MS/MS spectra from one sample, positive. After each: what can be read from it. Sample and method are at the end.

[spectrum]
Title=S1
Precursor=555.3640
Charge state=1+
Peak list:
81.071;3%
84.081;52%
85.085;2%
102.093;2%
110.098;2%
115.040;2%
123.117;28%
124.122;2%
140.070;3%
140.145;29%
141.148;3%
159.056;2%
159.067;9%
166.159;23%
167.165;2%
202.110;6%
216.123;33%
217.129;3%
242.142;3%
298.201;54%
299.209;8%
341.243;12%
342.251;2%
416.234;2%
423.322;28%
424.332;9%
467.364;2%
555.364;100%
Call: Ion C29H51N2O8+, likely [M+H]+ of C29H50N2O8; structure open. Estimated probability 0.88. tR 135 s.
Fragment ions: 84.081 C5H10N+; 110.098 C7H12N+; 123.117 C9H15+; 166.159 C11H20N+; 202.110 C12H14N2O+•; 216.123 C10H18NO4+; 298.201 C16H28NO4+; 341.243 C18H33N2O4+; 423.322 C24H43N2O4+; 424.332 C24H44N2O4+•; 555.364 precursor

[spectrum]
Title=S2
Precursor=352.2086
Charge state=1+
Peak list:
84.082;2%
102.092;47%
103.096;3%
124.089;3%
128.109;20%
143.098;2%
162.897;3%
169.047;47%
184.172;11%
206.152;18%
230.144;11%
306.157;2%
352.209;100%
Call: Ion C17H31NNaO5+, likely [M+Na]+ of C17H31NO5; structure open. Likely class: Fatty Acyls. This ion alone may not settle the call. Estimated probability 0.83. tR 135 s.
Fragment ions: 84.082 C5H10N+; 102.092 C5H12NO+; 169.047 C6H10NaO4+; 206.152 C11H21NNaO+; 352.209 precursor

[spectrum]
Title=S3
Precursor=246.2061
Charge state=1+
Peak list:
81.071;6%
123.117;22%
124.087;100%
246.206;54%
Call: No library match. No formula scored well. tR 134 s.

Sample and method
Listed for the study as a whole: Homo sapiens, environmental samples
Acquired on: Orbitrap (Q-Exactive)
Study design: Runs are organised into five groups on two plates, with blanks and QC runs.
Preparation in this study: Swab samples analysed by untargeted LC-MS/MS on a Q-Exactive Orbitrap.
This injection: material: swab
Accession: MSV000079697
